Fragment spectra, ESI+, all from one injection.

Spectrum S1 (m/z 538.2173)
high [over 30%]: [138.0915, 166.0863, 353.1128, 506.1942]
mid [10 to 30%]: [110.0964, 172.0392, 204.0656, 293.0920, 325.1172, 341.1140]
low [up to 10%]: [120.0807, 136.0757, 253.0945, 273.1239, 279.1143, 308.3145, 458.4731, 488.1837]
Peaks explained: 506.1942 C27H28N3O7+, 353.1128 C19H17N2O5+, 172.0392 C10H6NO2+, 166.0863 C9H12NO2+, 138.0915 C8H12NO+, 110.0964 C7H12N+. C28H32N3O8+; most likely C28H31N3O8 as [M+H]+. No structure assigned. Observed at 167 s.

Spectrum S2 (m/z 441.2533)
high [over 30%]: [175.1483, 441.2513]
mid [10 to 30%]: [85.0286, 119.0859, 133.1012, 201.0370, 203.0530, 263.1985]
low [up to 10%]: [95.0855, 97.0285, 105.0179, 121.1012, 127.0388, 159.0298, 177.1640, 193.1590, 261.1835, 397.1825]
Fragments with one fitting formula: 133.1012 C10H13+, 121.1012 C9H13+, 119.0859 C9H11+, 95.0855 C7H11+, 85.0286 C4H5O2+. Ranked ion formulas (unconfirmed): C21H37N4O4S+ 0.10. Observed at 169 s.

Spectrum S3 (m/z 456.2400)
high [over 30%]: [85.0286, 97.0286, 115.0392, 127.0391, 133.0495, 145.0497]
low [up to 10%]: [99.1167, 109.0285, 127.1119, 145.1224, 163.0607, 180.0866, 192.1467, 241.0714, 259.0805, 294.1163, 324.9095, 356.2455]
Fragments with one fitting formula: 127.0391 C6H7O3+, 115.0392 C5H7O3+, 109.0285 C6H5O2+, 97.0286 C5H5O2+, 85.0286 C4H5O2+. Observed at 171 s.

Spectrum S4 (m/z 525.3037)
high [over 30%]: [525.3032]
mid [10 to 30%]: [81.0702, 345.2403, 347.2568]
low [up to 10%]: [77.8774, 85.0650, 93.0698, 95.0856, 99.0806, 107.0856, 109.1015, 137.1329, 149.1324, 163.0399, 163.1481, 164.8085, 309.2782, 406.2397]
Losses from the precursor: C6H12O6 to 345.2403. C26H46NaO9+; most likely C26H46O9 as [M+Na]+. No structure assigned. This scan alone may not settle the call. Observed at 182 s.

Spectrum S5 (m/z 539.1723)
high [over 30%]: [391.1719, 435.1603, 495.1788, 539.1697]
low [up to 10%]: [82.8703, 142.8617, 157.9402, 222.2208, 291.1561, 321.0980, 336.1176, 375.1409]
Ranked ion formulas (unconfirmed): C18H32N2NaO15+ 0.15. Observed at 183 s.

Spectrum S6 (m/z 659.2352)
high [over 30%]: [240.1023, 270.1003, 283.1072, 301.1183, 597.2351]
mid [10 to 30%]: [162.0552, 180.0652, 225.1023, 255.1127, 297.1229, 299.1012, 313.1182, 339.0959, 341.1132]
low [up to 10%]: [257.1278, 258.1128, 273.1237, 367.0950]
Assigned ions: 597.2351 C33H33N4O7+, 301.1183 C16H17N2O4+, 283.1072 C16H15N2O3+, 240.1023 C15H14NO2+, 180.0652 C9H10NO3+, 162.0552 C9H8NO2+. Ion formula probably C34H35N4O10+. Observed at 186 s.

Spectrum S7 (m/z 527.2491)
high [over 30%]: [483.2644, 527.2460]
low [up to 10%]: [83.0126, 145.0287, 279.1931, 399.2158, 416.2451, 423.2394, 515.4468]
Ion formula probably C24H40NaO11+. This scan alone may not settle the call. Observed at 190 s.

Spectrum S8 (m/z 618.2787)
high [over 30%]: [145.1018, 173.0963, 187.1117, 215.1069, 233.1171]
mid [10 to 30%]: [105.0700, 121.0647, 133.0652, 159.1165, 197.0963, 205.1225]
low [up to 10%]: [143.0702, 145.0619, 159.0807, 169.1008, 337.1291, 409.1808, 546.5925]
Fragments with one fitting formula: 169.1008 C13H13+, 159.1165 C12H15+, 145.1018 C11H13+, 105.0700 C8H9+. Ranked ion formulas (unconfirmed): C28H44NO14+ 0.15. Observed at 195 s.

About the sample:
Species: Cucumis melo
MS platform: q-exactive
Sample: treatment: untreated seeds (control); time: 45 days plant; material: leaf
Data set: Bacterized plants 2 - control and 3610
Tags: Bacillus, melon
MassIVE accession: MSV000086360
